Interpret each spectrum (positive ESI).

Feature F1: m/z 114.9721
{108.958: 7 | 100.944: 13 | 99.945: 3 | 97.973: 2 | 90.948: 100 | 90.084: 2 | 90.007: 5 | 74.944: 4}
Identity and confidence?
Reads as inorganic or metal-containing ion. Eluted at 15.0 min.

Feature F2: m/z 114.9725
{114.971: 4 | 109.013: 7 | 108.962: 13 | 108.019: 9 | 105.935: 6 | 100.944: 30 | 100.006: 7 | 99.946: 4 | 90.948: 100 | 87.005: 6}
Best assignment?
Reads as inorganic or metal-containing ion. Eluted at 15.0 min.

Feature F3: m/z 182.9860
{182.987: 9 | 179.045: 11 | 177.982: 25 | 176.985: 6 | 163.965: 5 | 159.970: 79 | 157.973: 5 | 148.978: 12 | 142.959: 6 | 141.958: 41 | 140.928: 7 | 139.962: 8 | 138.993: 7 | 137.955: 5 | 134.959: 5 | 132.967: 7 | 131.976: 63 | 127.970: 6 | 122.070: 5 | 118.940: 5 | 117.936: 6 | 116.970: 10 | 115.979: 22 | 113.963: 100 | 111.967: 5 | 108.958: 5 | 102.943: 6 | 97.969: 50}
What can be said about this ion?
Reads as inorganic or metal-containing ion. Eluted at 15.0 min.

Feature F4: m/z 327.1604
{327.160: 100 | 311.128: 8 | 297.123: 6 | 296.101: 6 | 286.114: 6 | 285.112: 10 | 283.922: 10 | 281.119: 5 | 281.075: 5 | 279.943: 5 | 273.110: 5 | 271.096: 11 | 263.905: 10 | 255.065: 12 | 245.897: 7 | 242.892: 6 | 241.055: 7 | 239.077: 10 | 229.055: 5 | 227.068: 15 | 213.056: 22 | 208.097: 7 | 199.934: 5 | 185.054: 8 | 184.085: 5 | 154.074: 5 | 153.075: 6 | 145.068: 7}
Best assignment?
Ion formula C20H23O4+; adduct and structure open. A better scan would help confirm this. Eluted at 15.0 min.

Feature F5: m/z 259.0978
{259.098: 100 [precursor] | 244.079: 2 | 243.067: 4 [C14H11O4+ (CH4 lost)] | 229.049: 8 [C13H9O4+ (C2H6 lost)] | 227.073: 2 | 226.060: 1 | 213.055: 1 [C13H9O3+ (C2H6O lost)] | 203.033: 2 [C11H7O4+ (C4H8 lost)] | 202.056: 2 | 201.056: 10 [C12H9O3+ (C3H6O lost)] | 189.060: 1 | 187.040: 2 [C11H7O3+ (C4H8O lost)] | 177.056: 2 [C10H9O3+ (C5H6O lost)] | 175.039: 2 [C10H7O3+ (C5H8O lost)] | 174.032: 1 | 173.061: 3 [C11H9O2+ (C4H6O2 lost)] | 171.078: 1 | 171.050: 2 | 159.045: 2 | 147.043: 1 [C9H7O2+] | 145.066: 5 | 142.073: 1 | 131.086: 2 [C10H11+] | 129.069: 1 [C10H9+] | 128.063: 3 | 118.043: 2 | 115.057: 1 | 91.055: 3 [C7H7+]}
What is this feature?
Likely formula C15H14O4 ([M+H]+, ion C15H15O4+). Eluted at 14.9 min.
Chance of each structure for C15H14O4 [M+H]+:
- Xanthoxyletin, COc1c2c(cc3oc(=O)ccc13)OC(C)(C)C=C2, p=0.16
- 5-Methoxyseselin, COc1cc2c(c3oc(=O)ccc13)C=CC(C)(C)O2, p=0.07
- Alloxanthoxyletin, COc1cc2oc(=O)ccc2c2c1C=CC(C)(C)O2, p=0.05
- Dehydrogeijerin, COc1cc2oc(=O)ccc2cc1C(=O)C=C(C)C, p=0.03
- 4-methoxy-8,8-dimethylpyrano[2,3-f]chromen-2-one, COc1cc(=O)oc2c3c(ccc12)OC(C)(C)C=C3, p=0.03
- not listed, p=0.66

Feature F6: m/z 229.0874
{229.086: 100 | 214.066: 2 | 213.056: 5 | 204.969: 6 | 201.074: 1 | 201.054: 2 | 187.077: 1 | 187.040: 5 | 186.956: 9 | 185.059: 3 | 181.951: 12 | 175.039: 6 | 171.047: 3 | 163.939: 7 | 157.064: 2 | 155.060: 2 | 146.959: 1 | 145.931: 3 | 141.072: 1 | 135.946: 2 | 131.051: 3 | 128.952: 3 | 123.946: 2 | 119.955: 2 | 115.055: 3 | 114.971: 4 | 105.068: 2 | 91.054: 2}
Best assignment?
Likely formula C14H12O3 ([M+H]+, ion C14H13O3+). Eluted at 15.0 min.

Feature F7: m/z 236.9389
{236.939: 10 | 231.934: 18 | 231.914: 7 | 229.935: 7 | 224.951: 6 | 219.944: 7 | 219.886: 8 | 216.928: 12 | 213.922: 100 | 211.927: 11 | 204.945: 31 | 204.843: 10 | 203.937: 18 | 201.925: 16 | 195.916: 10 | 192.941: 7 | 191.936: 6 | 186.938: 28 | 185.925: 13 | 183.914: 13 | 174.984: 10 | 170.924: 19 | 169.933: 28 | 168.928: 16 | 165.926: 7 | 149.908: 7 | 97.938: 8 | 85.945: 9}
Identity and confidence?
Reads as inorganic or metal-containing ion. Eluted at 15.0 min.

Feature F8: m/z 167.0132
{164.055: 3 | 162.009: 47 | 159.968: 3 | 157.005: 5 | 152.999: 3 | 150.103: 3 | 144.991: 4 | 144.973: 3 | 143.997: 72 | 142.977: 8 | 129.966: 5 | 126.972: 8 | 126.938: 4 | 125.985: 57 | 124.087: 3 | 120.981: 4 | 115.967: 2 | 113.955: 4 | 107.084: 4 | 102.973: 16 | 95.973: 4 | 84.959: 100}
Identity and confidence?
Reads as inorganic or metal-containing ion. Eluted at 14.9 min.

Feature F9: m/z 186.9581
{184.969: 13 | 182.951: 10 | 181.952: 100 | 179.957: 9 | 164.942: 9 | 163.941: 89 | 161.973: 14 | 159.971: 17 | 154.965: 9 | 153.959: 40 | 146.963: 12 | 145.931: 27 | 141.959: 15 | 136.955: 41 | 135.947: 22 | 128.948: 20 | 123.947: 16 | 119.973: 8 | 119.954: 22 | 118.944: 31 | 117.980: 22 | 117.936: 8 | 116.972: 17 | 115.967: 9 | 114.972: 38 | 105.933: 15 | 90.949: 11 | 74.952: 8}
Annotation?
Reads as inorganic or metal-containing ion. Eluted at 15.0 min.

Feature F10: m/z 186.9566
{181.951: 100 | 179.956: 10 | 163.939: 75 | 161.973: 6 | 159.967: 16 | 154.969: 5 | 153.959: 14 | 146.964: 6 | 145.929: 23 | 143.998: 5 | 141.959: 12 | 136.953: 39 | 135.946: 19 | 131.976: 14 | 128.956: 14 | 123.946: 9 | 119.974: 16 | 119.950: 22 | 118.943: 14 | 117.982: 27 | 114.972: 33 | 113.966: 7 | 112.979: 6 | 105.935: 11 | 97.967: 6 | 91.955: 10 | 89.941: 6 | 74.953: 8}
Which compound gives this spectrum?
Reads as inorganic or metal-containing ion. Eluted at 15.0 min.

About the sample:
Source: Citrus sinensis
Mass spectrometer: maXis 4G
Study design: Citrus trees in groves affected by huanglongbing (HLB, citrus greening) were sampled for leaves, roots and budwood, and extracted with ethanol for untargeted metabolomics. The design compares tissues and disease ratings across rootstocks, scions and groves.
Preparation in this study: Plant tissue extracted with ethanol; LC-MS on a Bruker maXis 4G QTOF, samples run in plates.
Sample metadata: genotype: rootstock: Swingle; material: Leaf; strain: Hamlin; hlb disease rating: 1
Dataset: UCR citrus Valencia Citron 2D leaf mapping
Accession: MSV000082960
